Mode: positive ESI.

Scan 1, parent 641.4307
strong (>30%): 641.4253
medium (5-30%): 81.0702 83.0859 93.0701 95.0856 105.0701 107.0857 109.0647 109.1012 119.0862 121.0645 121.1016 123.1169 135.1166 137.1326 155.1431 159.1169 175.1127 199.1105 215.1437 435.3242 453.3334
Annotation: Low-mass fragments fit 159.1169 C12H15+, 155.1431 C10H19O+, 137.1326 C10H17+, 135.1166 C10H15+, 123.1169 C9H15+, 121.0645 C8H9O+, 119.0862 C9H11+, 109.1012 C8H13+, 109.0647 C7H9O+, 107.0857 C8H11+, 105.0701 C8H9+, 95.0856 C7H11+, 93.0701 C7H9+, 83.0859 C6H11+, 81.0702 C6H9+. Retention time: 446 s.

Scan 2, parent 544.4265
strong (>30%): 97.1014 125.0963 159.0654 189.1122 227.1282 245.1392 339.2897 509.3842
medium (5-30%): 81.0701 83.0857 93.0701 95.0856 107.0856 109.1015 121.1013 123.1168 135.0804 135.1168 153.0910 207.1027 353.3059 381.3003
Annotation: Low-mass fragments fit 159.0654 C7H11O4+, 135.1168 C10H15+, 123.1168 C9H15+, 109.1015 C8H13+, 107.0856 C8H11+, 97.1014 C7H13+, 95.0856 C7H11+, 93.0701 C7H9+, 83.0857 C6H11+, 81.0701 C6H9+. Retention time: 470 s.

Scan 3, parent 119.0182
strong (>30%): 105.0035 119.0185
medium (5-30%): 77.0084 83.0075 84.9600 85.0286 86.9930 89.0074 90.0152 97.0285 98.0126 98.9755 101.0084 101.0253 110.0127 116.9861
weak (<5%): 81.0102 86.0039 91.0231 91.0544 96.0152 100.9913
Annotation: Mass differences fit H2O to 101.0084, CH2O to 89.0074, CH4O to 86.9930, C2H2O to 77.0084. Low-mass fragments fit 85.0286 C4H5O2+. Retention time: 22 s.

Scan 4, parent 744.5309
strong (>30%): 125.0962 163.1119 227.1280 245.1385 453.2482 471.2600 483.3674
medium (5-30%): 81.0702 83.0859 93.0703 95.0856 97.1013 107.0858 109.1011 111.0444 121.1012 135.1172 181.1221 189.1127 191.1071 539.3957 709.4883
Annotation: Tentative composition C40H74NO11+. Retention time: 483 s.
Peaks:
- 81.0702 C6H9+
- 83.0859 C6H11+
- 93.0703 C7H9+
- 95.0856 C7H11+
- 97.1013 C7H13+
- 107.0858 C8H11+
- 109.1011 C8H13+
- 111.0444 C6H7O2+
- 135.1172 C10H15+
- 163.1119 C11H15O+
- 181.1221 C11H17O2+
- 189.1127 C9H17O4+
- 191.1071 C12H15O2+
- 227.1280 C12H19O4+
- 245.1385 C12H21O5+
- 471.2600 C24H39O9+
- 483.3674 C28H51O6+
- 539.3957 C31H55O7+
- 709.4883 C40H69O10+ (loss of H2O + NH3)

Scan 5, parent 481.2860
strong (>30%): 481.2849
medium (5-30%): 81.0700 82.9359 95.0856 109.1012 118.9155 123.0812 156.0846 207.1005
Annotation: Likely formula C28H43O3P ([M+Na]+, ion C28H43NaO3P+). Another ion of the same compound would help confirm this. (p = 0.84). Retention time: 503 s.
Peaks:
- 81.0700 C6H9+
- 95.0856 C7H11+
- 109.1012 C8H13+
- 481.2849 C28H43NaO3P+ (precursor)

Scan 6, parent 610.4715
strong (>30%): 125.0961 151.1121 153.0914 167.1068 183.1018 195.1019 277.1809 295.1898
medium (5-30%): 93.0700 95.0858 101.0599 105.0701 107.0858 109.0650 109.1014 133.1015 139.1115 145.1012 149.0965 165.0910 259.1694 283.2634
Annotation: Tentative composition C35H64NO7+. (p = 0.54). Retention time: 478 s.
Candidates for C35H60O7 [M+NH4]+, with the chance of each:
- CCCCCCCCCCCCC(O)C1CCC(C(O)CCCCC(=O)CC2CCCC(CC3=CC(C)OC3=O)O2)O1 20%
- CCCCCCCCC(O)C1CCC(C2CCC(C(O)CCCCC(=O)CCCCCCCC3=CC(C)OC3=O)O2)O1 5%
- none of these 75%
Peaks:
- 93.0700 C7H9+
- 95.0858 C7H11+
- 101.0599 C5H9O2+
- 105.0701 C8H9+
- 107.0858 C8H11+
- 109.0650 C7H9O+
- 109.1014 C8H13+
- 139.1115 C9H15O+
- 145.1012 C11H13+
- 149.0965 C10H13O+
- 151.1121 C10H15O+
- 153.0914 C9H13O2+
- 165.0910 C10H13O2+
- 167.1068 C10H15O2+
- 183.1018 C10H15O3+
- 195.1019 C11H15O3+
- 259.1694 C17H23O2+
- 277.1809 C17H25O3+
- 283.2634 C18H35O2+

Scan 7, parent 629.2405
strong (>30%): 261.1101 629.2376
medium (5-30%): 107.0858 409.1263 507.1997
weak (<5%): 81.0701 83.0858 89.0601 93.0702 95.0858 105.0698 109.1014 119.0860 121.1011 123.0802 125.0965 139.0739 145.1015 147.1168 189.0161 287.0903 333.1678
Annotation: Low-mass fragments fit 145.1015 C11H13+, 109.1014 C8H13+, 107.0858 C8H11+, 95.0858 C7H11+, 93.0702 C7H9+, 89.0601 C4H9O2+, 83.0858 C6H11+, 81.0701 C6H9+. Retention time: 421 s.

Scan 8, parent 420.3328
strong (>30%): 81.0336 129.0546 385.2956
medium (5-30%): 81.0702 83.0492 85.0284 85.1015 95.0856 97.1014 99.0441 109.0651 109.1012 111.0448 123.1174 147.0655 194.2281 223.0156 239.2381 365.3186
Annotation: [M+NH4]+ of C22H42O6; a weak lead is Span 40, CCCCCCCCCCCCCCCC(=O)OCC(O)C1OCC(O)C1O or something close to it. (p = 0.52). Retention time: 408 s.
Candidates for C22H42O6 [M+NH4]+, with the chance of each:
- Span 40, CCCCCCCCCCCCCCCC(=O)OCC(O)C1OCC(O)C1O 52%
- CCCCCCCCCCCCCCCC(=O)OC(CO)C1OCC(O)C1O 6%
- (3,4,5-trihydroxyoxan-2-yl)methyl hexadecanoate, CCCCCCCCCCCCCCCC(=O)OCC1OCC(O)C(O)C1O 4%
- none of these 38%
Peaks:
- 81.0336 C5H5O+
- 81.0702 C6H9+
- 83.0492 C5H7O+
- 85.0284 C4H5O2+
- 85.1015 C6H13+
- 95.0856 C7H11+
- 97.1014 C7H13+
- 99.0441 C5H7O2+
- 109.0651 C7H9O+
- 109.1012 C8H13+
- 111.0448 C6H7O2+
- 123.1174 C9H15+
- 129.0546 C6H9O3+
- 147.0655 C6H11O4+
- 239.2381 C16H31O+
- 385.2956 C22H41O5+ (loss of H2O + NH3)

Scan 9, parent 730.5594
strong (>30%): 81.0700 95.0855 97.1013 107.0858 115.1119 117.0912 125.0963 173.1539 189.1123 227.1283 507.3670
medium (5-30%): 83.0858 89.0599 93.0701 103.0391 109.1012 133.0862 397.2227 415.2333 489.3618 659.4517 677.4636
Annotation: Low-mass fragments fit 173.1539 C10H21O2+, 117.0912 C6H13O2+, 115.1119 C7H15O+, 109.1012 C8H13+, 107.0858 C8H11+, 103.0391 C4H7O3+, 97.1013 C7H13+, 95.0855 C7H11+, 93.0701 C7H9+, 89.0599 C4H9O2+, 83.0858 C6H11+, 81.0700 C6H9+. Retention time: 424 s.

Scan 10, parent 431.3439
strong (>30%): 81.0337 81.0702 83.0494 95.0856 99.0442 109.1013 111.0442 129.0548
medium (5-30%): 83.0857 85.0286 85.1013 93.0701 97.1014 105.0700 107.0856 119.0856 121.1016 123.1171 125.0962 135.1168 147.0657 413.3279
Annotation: Low-mass fragments fit 147.0657 C6H11O4+, 135.1168 C10H15+, 129.0548 C6H9O3+, 123.1171 C9H15+, 119.0856 C9H11+, 111.0442 C6H7O2+, 109.1013 C8H13+, 107.0856 C8H11+, 105.0700 C8H9+, 99.0442 C5H7O2+, 97.1014 C7H13+, 95.0856 C7H11+, 93.0701 C7H9+, 85.1013 C6H13+, 85.0286 C4H5O2+, 83.0857 C6H11+, 83.0494 C5H7O+, 81.0702 C6H9+, 81.0337 C5H5O+. Retention time: 446 s.

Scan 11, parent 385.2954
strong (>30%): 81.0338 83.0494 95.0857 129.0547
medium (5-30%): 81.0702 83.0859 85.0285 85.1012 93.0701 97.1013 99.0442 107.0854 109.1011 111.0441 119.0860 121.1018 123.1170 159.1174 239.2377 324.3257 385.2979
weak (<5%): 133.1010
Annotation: [M+H-H2O]+ of C22H42O6; a weak lead is Span 40, CCCCCCCCCCCCCCCC(=O)OCC(O)C1OCC(O)C1O or something close to it. (p = 0.55). Retention time: 409 s.
Candidates, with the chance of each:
- Span 40, CCCCCCCCCCCCCCCC(=O)OCC(O)C1OCC(O)C1O as [M+H-H2O]+ 55%
- CCCCCCCCCCCCCCCC(=O)OC1COC2C(O)COC12 as [M+H]+ 22%
- 2,3,4,5,6-pentahydroxyhexyl hexadecanoate, CCCCCCCCCCCCCCCC(=O)OCC(O)C(O)C(O)C(O)CO as [M+H-2H2O]+ 4%
- none of these 19%
Peaks:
- 81.0338 C5H5O+
- 81.0702 C6H9+
- 83.0494 C5H7O+
- 83.0859 C6H11+
- 85.0285 C4H5O2+
- 85.1012 C6H13+
- 93.0701 C7H9+
- 95.0857 C7H11+
- 97.1013 C7H13+
- 99.0442 C5H7O2+
- 107.0854 C8H11+
- 109.1011 C8H13+
- 111.0441 C6H7O2+
- 119.0860 C9H11+
- 123.1170 C9H15+
- 129.0547 C6H9O3+
- 159.1174 C12H15+
- 239.2377 C16H31O+
- 385.2979 C22H41O5+ (precursor)

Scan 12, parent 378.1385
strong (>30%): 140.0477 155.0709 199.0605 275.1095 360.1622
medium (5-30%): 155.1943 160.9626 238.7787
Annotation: Tentative composition C15H24NO10+. This scan alone may not settle the call. (p = 0.54). Retention time: 50 s.
Candidates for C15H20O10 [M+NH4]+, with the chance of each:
- Glucosyringic acid, COc1cc(C(=O)O)cc(OC)c1OC1OC(CO)C(O)C(O)C1O 18%
- Benzoic acid + 1O, 2MeO, O-Hex, COc1cc(C(=O)OC2OC(CO)C(O)C(O)C2O)cc(OC)c1O 5%
- none of these 77%
Peaks:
- 140.0477 C7H8O3+•
- 155.0709 C8H11O3+
- 199.0605 C9H11O5+

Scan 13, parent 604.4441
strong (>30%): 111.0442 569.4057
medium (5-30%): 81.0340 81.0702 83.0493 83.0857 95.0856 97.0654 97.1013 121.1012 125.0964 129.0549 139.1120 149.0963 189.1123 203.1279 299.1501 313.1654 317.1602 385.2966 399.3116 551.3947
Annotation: Likely formula C32H58O9 ([M+NH4]+, ion C32H62NO9+). (p = 0.76). Retention time: 457 s.
Peaks:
- 81.0340 C5H5O+
- 81.0702 C6H9+
- 83.0493 C5H7O+
- 83.0857 C6H11+
- 95.0856 C7H11+
- 97.0654 C6H9O+
- 97.1013 C7H13+
- 111.0442 C6H7O2+
- 129.0549 C6H9O3+
- 139.1120 C9H15O+
- 149.0963 C10H13O+
- 189.1123 C9H17O4+
- 203.1279 C10H19O4+
- 299.1501 C15H23O6+
- 313.1654 C16H25O6+
- 317.1602 C15H25O7+
- 385.2966 C22H41O5+
- 399.3116 C23H43O5+
- 551.3947 C32H55O7+ (loss of 2 H2O + NH3)
- 569.4057 C32H57O8+ (loss of H2O + NH3)

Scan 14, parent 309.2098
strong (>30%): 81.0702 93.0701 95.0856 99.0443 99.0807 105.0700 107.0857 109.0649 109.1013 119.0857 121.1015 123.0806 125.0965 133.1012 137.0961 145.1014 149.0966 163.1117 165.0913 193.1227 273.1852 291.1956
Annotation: Low-mass fragments fit 145.1014 C11H13+, 119.0857 C9H11+, 109.1013 C8H13+, 109.0649 C7H9O+, 107.0857 C8H11+, 105.0700 C8H9+, 99.0807 C6H11O+, 99.0443 C5H7O2+, 95.0856 C7H11+, 93.0701 C7H9+, 81.0702 C6H9+. Retention time: 275 s.

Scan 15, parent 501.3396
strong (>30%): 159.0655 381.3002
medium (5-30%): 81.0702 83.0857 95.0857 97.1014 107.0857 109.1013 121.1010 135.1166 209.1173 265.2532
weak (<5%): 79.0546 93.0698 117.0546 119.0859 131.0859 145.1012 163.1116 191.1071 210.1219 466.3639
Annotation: Low-mass fragments fit 159.0655 C7H11O4+, 135.1166 C10H15+, 109.1013 C8H13+, 107.0857 C8H11+, 97.1014 C7H13+, 95.0857 C7H11+, 83.0857 C6H11+, 81.0702 C6H9+. Retention time: 471 s.

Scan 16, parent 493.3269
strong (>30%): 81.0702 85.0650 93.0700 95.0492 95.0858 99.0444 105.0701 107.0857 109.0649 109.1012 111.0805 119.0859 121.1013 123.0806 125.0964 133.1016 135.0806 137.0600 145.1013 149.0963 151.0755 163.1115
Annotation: Low-mass fragments fit 149.0963 C10H13O+, 145.1013 C11H13+, 137.0600 C8H9O2+, 119.0859 C9H11+, 111.0805 C7H11O+, 109.1012 C8H13+, 109.0649 C7H9O+, 107.0857 C8H11+, 105.0701 C8H9+, 99.0444 C5H7O2+, 95.0858 C7H11+, 95.0492 C6H7O+, 93.0700 C7H9+, 85.0650 C5H9O+, 81.0702 C6H9+. Formula candidates: C27H45N2O6+ 0.16. Retention time: 273 s.

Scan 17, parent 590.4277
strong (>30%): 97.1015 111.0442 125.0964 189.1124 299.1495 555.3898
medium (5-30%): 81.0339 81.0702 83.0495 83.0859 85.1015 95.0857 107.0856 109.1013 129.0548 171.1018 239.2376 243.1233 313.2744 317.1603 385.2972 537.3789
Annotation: Likely formula C31H56O9 ([M+NH4]+, ion C31H60NO9+). (p = 0.82). Retention time: 450 s.
Peaks:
- 81.0339 C5H5O+
- 81.0702 C6H9+
- 83.0495 C5H7O+
- 83.0859 C6H11+
- 85.1015 C6H13+
- 95.0857 C7H11+
- 97.1015 C7H13+
- 107.0856 C8H11+
- 109.1013 C8H13+
- 111.0442 C6H7O2+
- 129.0548 C6H9O3+
- 171.1018 C9H15O3+
- 189.1124 C9H17O4+
- 239.2376 C16H31O+
- 243.1233 C12H19O5+
- 299.1495 C15H23O6+
- 313.2744 C19H37O3+
- 317.1603 C15H25O7+
- 537.3789 C31H53O7+ (loss of 2 H2O + NH3)
- 555.3898 C31H55O8+ (loss of H2O + NH3)

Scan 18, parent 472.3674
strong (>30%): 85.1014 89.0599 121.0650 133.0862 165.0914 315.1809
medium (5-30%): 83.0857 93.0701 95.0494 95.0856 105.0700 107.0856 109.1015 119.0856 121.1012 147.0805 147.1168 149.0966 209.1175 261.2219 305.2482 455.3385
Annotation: Low-mass fragments fit 165.0914 C10H13O2+, 149.0966 C10H13O+, 147.1168 C11H15+, 121.0650 C8H9O+, 119.0856 C9H11+, 109.1015 C8H13+, 107.0856 C8H11+, 105.0700 C8H9+, 95.0856 C7H11+, 95.0494 C6H7O+, 93.0701 C7H9+, 89.0599 C4H9O2+, 85.1014 C6H13+, 83.0857 C6H11+. Retention time: 402 s.

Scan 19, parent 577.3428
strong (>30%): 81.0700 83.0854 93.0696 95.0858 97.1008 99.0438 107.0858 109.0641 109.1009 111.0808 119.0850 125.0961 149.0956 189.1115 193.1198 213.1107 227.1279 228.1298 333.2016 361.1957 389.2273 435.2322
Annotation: Low-mass fragments fit 111.0808 C7H11O+, 109.1009 C8H13+, 107.0858 C8H11+, 99.0438 C5H7O2+, 97.1008 C7H13+, 95.0858 C7H11+, 93.0696 C7H9+, 83.0854 C6H11+, 81.0700 C6H9+. Retention time: 311 s.

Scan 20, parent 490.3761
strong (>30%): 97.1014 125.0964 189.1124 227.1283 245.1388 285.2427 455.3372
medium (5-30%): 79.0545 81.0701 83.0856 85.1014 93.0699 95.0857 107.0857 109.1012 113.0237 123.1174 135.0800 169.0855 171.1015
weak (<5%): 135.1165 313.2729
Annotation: Tentative composition C26H52NO7+. Retention time: 434 s.
Peaks:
- 79.0545 C6H7+
- 81.0701 C6H9+
- 83.0856 C6H11+
- 85.1014 C6H13+
- 93.0699 C7H9+
- 95.0857 C7H11+
- 97.1014 C7H13+
- 107.0857 C8H11+
- 109.1012 C8H13+
- 113.0237 C5H5O3+
- 123.1174 C9H15+
- 135.1165 C10H15+
- 169.0855 C9H13O3+
- 171.1015 C9H15O3+
- 189.1124 C9H17O4+
- 227.1283 C12H19O4+
- 245.1388 C12H21O5+
- 285.2427 C17H33O3+
- 455.3372 C26H47O6+ (loss of H2O + NH3)

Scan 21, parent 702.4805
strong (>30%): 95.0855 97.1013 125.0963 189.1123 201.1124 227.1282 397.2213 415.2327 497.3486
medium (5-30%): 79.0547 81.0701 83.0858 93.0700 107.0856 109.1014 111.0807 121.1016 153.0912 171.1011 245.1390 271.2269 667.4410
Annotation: Tentative composition C37H68NO11+. Retention time: 417 s.
Peaks:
- 79.0547 C6H7+
- 81.0701 C6H9+
- 83.0858 C6H11+
- 93.0700 C7H9+
- 95.0855 C7H11+
- 97.1013 C7H13+
- 107.0856 C8H11+
- 109.1014 C8H13+
- 111.0807 C7H11O+
- 153.0912 C9H13O2+
- 171.1011 C9H15O3+
- 189.1123 C9H17O4+
- 201.1124 C10H17O4+
- 227.1282 C12H19O4+
- 245.1390 C12H21O5+
- 271.2269 C16H31O3+
- 415.2327 C21H35O8+
- 497.3486 C28H49O7+
- 667.4410 C37H63O10+ (loss of H2O + NH3)

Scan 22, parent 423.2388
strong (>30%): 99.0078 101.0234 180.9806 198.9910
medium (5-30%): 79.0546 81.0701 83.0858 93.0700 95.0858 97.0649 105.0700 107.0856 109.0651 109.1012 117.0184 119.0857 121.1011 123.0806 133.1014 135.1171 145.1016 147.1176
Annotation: Low-mass fragments fit 147.1176 C11H15+, 145.1016 C11H13+, 135.1171 C10H15+, 119.0857 C9H11+, 117.0184 C4H5O4+, 109.1012 C8H13+, 109.0651 C7H9O+, 107.0856 C8H11+, 105.0700 C8H9+, 101.0234 C4H5O3+, 99.0078 C4H3O3+, 97.0649 C6H9O+, 95.0858 C7H11+, 93.0700 C7H9+, 83.0858 C6H11+, 81.0701 C6H9+, 79.0546 C6H7+. Retention time: 359 s.

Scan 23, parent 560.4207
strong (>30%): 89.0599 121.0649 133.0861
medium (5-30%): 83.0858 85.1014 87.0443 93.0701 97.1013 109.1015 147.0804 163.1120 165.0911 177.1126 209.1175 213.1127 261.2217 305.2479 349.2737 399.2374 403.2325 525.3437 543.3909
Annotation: Low-mass fragments fit 163.1120 C11H15O+, 121.0649 C8H9O+, 109.1015 C8H13+, 97.1013 C7H13+, 93.0701 C7H9+, 89.0599 C4H9O2+, 87.0443 C4H7O2+, 85.1014 C6H13+, 83.0858 C6H11+. Retention time: 397 s.

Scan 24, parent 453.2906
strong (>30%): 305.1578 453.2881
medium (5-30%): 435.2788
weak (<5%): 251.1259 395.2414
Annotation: Mass differences fit H2O to 435.2788. Formula candidates: C23H41N4O3S+ 0.24. Retention time: 194 s.

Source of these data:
Species named by the depositors: Homo sapiens
Mass spectrometer: Q Exactive
Preparation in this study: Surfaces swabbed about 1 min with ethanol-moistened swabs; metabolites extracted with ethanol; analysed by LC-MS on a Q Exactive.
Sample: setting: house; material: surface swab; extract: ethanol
Title: Homechem LCMS data
